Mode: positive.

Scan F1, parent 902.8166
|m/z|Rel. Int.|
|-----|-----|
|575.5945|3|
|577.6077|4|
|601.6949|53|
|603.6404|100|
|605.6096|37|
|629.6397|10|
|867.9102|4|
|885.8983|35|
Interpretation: The ion is C57H108NO6+. This scan alone may not settle the call. Elutes at 28.3 min.

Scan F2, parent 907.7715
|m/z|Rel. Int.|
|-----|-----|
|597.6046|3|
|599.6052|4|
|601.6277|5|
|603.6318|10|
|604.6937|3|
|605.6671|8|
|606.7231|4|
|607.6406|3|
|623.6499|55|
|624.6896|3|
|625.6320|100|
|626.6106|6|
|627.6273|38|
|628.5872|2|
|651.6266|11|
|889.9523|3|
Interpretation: C57H104NaO6+; most likely C57H104O6 as [M+Na]+. No structure assigned. Likely class: Glycerolipids. This scan alone may not settle the call. Confidence 0.91. Elutes at 28.3 min.
Peak assignments: 625.6320: C44H81O+; 627.6273: C40H83O4+

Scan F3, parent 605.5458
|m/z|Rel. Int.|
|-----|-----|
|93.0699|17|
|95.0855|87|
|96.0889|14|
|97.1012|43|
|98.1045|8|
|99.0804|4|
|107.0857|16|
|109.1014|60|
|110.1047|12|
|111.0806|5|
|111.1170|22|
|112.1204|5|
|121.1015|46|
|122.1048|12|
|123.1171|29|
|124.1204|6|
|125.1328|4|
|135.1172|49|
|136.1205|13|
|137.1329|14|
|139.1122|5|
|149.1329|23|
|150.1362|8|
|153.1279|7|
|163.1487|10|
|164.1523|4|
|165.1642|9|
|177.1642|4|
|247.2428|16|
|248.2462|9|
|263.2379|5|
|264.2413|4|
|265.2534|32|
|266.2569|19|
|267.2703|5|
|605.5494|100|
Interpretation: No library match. Candidate ion formulas, none certain: C34H73N2O6+ 0.43. Low-mass fragments fit 165.1642 C12H21+, 163.1487 C12H19+, 153.1279 C10H17O+, 149.1329 C11H17+, 139.1122 C9H15O+, 137.1329 C10H17+, 135.1172 C10H15+, 123.1171 C9H15+, 121.1015 C9H13+, 111.1170 C8H15+, 111.0806 C7H11O+, 109.1014 C8H13+, 107.0857 C8H11+, 97.1012 C7H13+, 95.0855 C7H11+, 93.0699 C7H9+. Elutes at 28.3 min.

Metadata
Source: Homo sapiens
Mass spectrometer: LTQ Velos ETD
Study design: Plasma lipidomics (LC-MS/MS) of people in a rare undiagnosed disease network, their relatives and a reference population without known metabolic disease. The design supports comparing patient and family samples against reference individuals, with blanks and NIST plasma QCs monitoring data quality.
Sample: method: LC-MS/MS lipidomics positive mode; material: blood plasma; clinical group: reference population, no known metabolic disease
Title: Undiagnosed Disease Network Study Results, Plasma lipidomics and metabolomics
